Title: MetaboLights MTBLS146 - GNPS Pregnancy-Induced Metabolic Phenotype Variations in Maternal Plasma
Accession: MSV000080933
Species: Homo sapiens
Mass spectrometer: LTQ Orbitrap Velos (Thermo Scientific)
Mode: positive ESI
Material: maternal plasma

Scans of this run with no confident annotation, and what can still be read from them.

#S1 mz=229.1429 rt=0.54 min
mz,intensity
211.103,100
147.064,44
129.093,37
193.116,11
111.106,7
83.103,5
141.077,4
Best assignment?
Best ion formula, uncertain: C12H21O4+. This scan alone may not settle the call. Some main peaks are unassigned, so the spectrum may be mixed.

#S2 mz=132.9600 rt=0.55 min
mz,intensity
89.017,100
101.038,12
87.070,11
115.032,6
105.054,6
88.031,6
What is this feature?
Reads as inorganic or metal-containing ion. This scan alone may not settle the call. Estimated probability 0.78.

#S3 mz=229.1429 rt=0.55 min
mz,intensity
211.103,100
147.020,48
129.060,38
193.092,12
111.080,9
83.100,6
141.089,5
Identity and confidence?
Best ion formula, uncertain: C12H21O4+. This scan alone may not settle the call. Some main peaks are unassigned, so the spectrum may be mixed.

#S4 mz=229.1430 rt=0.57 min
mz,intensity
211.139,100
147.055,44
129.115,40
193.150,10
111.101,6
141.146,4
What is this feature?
Likely formula C12H20O4 ([M+H]+, ion C12H21O4+). Some main peaks are unassigned, so the spectrum may be mixed.

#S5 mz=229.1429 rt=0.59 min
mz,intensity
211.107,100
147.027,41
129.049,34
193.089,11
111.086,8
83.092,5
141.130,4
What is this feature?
The ion is C12H21O4+. This scan alone may not settle the call. Some main peaks are unassigned, so the spectrum may be mixed.

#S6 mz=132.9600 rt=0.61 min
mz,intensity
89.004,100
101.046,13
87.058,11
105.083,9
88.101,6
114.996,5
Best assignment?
Reads as inorganic or metal-containing ion. This scan alone may not settle the call. Estimated probability 0.78.

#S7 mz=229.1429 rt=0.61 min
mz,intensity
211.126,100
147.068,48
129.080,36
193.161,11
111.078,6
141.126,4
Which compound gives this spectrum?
Best ion formula, uncertain: C12H21O4+. This scan alone may not settle the call. Some main peaks are unassigned, so the spectrum may be mixed.

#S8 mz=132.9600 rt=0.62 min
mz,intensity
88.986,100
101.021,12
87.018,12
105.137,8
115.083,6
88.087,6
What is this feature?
Reads as inorganic or metal-containing ion. This scan alone may not settle the call. Estimated probability 0.78.

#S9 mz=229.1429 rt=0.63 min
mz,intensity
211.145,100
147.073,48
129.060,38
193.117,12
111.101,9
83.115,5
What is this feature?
Best ion formula, uncertain: C12H21O4+. This scan alone may not settle the call. Some main peaks are unassigned, so the spectrum may be mixed.

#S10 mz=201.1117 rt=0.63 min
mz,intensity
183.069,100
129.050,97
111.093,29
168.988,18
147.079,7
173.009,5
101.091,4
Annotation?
Best ion formula, uncertain: C10H17O4+. This scan alone may not settle the call. Some main peaks are unassigned, so the spectrum may be mixed.

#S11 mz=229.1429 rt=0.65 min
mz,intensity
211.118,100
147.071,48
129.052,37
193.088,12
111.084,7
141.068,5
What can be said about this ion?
Best ion formula, uncertain: C12H21O4+. This scan alone may not settle the call. Some main peaks are unassigned, so the spectrum may be mixed.

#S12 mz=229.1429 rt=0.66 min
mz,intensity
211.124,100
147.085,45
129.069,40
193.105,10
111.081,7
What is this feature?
Best ion formula, uncertain: C12H21O4+. This scan alone may not settle the call. Some main peaks are unassigned, so the spectrum may be mixed.

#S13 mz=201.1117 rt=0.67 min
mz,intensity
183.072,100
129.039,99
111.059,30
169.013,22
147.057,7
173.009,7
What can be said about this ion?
Best ion formula, uncertain: C10H17O4+. This scan alone may not settle the call. Some main peaks are unassigned, so the spectrum may be mixed.

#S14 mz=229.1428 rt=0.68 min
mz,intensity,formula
211.131,100,C12H19O3+ (H2O lost)
147.061,41,
129.059,34,
193.060,13,
111.044,6,C6H7O2+
83.091,4,
Which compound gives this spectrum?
Best ion formula, uncertain: C12H21O4+. This scan alone may not settle the call. Estimated probability 0.89.

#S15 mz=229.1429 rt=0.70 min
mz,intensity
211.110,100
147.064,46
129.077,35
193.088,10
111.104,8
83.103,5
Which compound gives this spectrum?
Best ion formula, uncertain: C12H21O4+. This scan alone may not settle the call. Some main peaks are unassigned, so the spectrum may be mixed.

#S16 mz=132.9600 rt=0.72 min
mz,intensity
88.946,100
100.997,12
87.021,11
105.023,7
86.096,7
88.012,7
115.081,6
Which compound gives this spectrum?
Reads as inorganic or metal-containing ion. This scan alone may not settle the call. Estimated probability 0.78.

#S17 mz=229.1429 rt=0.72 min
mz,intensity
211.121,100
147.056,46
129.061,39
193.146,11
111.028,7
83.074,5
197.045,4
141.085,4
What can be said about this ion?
The ion is C12H21O4+. This scan alone may not settle the call. Some main peaks are unassigned, so the spectrum may be mixed.

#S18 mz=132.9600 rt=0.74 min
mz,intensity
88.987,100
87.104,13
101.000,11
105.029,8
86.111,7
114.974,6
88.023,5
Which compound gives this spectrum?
Reads as inorganic or metal-containing ion. This scan alone may not settle the call. Estimated probability 0.78.

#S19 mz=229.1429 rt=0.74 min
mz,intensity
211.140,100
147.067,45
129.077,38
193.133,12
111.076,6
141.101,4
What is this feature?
The ion is C12H21O4+. This scan alone may not settle the call. Some main peaks are unassigned, so the spectrum may be mixed.

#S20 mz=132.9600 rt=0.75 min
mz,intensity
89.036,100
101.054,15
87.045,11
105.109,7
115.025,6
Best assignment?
Reads as inorganic or metal-containing ion. This scan alone may not settle the call. Estimated probability 0.78.

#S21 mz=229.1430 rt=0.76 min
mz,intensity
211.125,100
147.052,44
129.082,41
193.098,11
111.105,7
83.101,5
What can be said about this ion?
Best ion formula, uncertain: C12H21O4+. This scan alone may not settle the call. Some main peaks are unassigned, so the spectrum may be mixed.

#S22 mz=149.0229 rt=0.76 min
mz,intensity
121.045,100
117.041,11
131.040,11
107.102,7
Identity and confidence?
Best ion formula, uncertain: C8H5O3+. This scan alone may not settle the call. Some main peaks are unassigned, so the spectrum may be mixed.

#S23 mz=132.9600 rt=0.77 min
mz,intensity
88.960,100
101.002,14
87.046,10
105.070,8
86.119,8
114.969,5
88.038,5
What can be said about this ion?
Reads as inorganic or metal-containing ion. This scan alone may not settle the call. Estimated probability 0.78.

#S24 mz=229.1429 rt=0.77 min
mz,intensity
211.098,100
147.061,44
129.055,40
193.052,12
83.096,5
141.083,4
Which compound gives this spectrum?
Best ion formula, uncertain: C12H21O4+. This scan alone may not settle the call. Some main peaks are unassigned, so the spectrum may be mixed.

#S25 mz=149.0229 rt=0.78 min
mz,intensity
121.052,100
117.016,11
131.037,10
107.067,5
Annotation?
Best ion formula, uncertain: C8H5O3+. This scan alone may not settle the call. Some main peaks are unassigned, so the spectrum may be mixed.

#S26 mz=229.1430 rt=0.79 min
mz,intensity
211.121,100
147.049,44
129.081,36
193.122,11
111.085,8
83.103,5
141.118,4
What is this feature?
Best ion formula, uncertain: C12H21O4+. This scan alone may not settle the call. Some main peaks are unassigned, so the spectrum may be mixed.

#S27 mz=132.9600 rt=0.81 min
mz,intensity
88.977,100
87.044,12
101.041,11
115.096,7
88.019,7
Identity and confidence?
Reads as inorganic or metal-containing ion. This scan alone may not settle the call. Estimated probability 0.78.

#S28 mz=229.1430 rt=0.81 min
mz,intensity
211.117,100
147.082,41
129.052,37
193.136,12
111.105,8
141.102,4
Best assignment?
Best ion formula, uncertain: C12H21O4+. This scan alone may not settle the call. Some main peaks are unassigned, so the spectrum may be mixed.

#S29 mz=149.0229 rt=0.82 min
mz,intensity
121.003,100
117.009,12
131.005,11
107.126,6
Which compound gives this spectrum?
Best ion formula, uncertain: C8H5O3+. This scan alone may not settle the call. Some main peaks are unassigned, so the spectrum may be mixed.
